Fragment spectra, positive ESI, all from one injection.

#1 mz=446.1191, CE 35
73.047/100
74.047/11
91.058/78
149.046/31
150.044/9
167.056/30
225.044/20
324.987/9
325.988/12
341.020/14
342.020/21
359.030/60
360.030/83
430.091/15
Reads as siloxane background ion. (p = 0.95). Eluted at 787 s.

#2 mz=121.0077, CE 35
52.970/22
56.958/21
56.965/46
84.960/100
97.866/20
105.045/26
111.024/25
Reads as calcium adduct ion (CaC4H5N2+). (p = 0.74) The spectrum may be mixed. Eluted at 784 s.

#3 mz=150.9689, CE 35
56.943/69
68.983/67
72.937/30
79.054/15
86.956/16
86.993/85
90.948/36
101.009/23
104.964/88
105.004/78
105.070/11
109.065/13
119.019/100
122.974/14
Reads as iron adduct ion (FeC2H7O4+). (p = 0.97). Eluted at 786 s.

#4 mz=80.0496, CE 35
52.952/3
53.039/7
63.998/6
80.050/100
The ion is C5H6N+. Eluted at 784 s.

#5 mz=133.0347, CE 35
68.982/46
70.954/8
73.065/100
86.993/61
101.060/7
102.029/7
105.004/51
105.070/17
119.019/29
Reads as magnesium adduct ion (MgC3H9O4+). (p = 0.97) The spectrum may be mixed. Eluted at 785 s.

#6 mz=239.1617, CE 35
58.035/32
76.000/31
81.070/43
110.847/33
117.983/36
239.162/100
Reads as siloxane background ion. A better scan would help confirm this. (p = 0.93) The spectrum may be mixed. Eluted at 786 s.

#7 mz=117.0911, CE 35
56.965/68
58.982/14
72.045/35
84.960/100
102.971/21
Likely formula C6H12O2 ([M+H]+, ion C6H13O2+). Some main peaks are unassigned, so the spectrum may be mixed. The spectrum may be mixed. Eluted at 784 s.

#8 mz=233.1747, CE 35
55.019/4
57.034/100 C3H5O+
59.049/41 C3H7O+
61.934/5
Best ion formula, uncertain: C12H25O4+. (p = 0.88). Eluted at 785 s.
Chance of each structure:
  0.05 3-[3-(3-prop-2-enoxypropoxy)propoxy]propan-1-ol, C=CCOCCCOCCCOCCCO as [M+H]+
  0.05 Tetrapropylene glycol, CC(O)COC(C)COC(C)COC(C)CO as [M+H-H2O]+
  0.03 4-butoxy-1,1-diethoxybutan-2-one, CCCCOCCC(=O)C(OCC)OCC as [M+H]+
  0.03 CC=COC(C)COCC(C)OCC(C)O as [M+H]+ (in silico)
  0.84 something else

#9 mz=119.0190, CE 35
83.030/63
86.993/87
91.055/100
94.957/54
Reads as magnesium adduct ion (MgC2H7O4+). A better scan would help confirm this. (p = 0.73). Eluted at 786 s.

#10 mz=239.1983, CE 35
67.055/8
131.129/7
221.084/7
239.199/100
The ion is C13H28NaO2+. Another ion of the same compound would help confirm this. Eluted at 787 s.

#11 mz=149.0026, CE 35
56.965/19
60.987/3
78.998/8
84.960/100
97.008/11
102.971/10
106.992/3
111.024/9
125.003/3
Reads as calcium adduct ion (CaC5H5N2O+). (p = 0.70). Eluted at 787 s.

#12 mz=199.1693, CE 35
55.055/17 C4H7+
57.070/4
67.055/3
69.070/100 C5H9+
71.049/3
74.097/9
81.070/3
83.086/7 C6H11+
88.953/4
93.070/3
111.117/31 C8H15+
168.975/7
174.986/7
184.970/9
Likely formula C12H22O2 ([M+H]+, ion C12H23O2+). (p = 0.87). Eluted at 785 s.

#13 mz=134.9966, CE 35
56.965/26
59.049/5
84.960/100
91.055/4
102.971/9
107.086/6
Reads as inorganic or metal-containing ion. (p = 0.80) The spectrum may be mixed. Eluted at 787 s.

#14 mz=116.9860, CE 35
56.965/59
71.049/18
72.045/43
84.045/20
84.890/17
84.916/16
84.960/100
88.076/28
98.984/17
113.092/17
Reads as inorganic or metal-containing ion. A better scan would help confirm this. (p = 0.78). Eluted at 787 s.

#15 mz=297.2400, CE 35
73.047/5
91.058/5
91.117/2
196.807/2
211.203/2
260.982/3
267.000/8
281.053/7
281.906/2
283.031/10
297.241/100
The ion is C16H34NaO3+. Another ion of the same compound would help confirm this. Eluted at 785 s.

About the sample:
Organism: Vibrio cholerae
Instrument: Thermo Fusion Orbitrap
Run details: strain: N16961 background; method: rp pos; material: bacterial cells; sample source: Bacterial origin; factor: mutanat
Title: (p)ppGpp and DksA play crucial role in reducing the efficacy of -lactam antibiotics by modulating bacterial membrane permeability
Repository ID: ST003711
